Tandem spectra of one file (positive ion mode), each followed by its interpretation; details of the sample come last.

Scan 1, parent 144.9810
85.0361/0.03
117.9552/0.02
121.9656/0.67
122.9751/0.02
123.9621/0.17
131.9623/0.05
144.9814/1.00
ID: Reads as inorganic or metal-containing ion. Observed at 839 s.

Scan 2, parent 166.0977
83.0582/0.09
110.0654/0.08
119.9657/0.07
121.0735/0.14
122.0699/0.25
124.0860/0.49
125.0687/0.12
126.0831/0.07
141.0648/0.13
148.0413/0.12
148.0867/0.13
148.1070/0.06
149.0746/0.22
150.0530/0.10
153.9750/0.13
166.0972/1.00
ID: Ion formula probably C8H12N3O+. Observed at 831 s.

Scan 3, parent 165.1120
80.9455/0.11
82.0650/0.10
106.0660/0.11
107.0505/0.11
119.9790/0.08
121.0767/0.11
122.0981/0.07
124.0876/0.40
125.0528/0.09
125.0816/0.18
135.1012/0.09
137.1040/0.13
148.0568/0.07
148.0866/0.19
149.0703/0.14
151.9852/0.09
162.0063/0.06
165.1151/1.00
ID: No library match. Tentative formulas, best first: C8H13N4+ 0.79. If C8H13N4+: fragments: 148.0866 C8H10N3+, 125.0816 C5H9N4+, 124.0876 C6H10N3+, 121.0767 C7H9N2+, 106.0660 C7H8N+, 82.0650 C5H8N+. Observed at 836 s.

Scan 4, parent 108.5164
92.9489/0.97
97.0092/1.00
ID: Reads as inorganic or metal-containing ion. This scan alone may not settle the call. Observed at 812 s.

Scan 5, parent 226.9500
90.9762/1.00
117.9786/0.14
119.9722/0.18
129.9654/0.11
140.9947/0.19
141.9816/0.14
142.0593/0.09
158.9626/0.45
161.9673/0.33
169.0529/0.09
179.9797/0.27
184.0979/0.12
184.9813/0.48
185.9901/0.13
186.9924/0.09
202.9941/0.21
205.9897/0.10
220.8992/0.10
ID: Reads as inorganic or metal-containing ion. Observed at 822 s.

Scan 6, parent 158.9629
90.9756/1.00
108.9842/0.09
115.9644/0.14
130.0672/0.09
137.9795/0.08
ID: Likely salt cluster ion: C2H2O4Na3+. This scan alone may not settle the call. Observed at 832 s.

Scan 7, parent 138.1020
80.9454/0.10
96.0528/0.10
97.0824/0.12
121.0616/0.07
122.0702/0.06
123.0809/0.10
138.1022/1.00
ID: Ion formula probably C7H12N3+. Observed at 818 s.

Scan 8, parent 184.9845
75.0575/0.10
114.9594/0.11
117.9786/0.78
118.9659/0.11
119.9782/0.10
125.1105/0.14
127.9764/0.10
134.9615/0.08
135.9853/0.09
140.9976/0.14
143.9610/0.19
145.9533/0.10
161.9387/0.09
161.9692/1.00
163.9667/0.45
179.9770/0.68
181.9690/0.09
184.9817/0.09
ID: Reads as inorganic or metal-containing ion. Observed at 838 s.

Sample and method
Organism or sample type: Citrus sinensis
Instrument: maXis 4G
Preparation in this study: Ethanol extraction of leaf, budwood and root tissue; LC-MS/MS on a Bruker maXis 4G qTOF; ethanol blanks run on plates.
Disease rating: 3.5
Setting: orchard grove
Extract: ethanol
Material: Budwood
Health: Sick
Genotype: rootstock Sour Orange
Strain: Parson Brown scion
Project: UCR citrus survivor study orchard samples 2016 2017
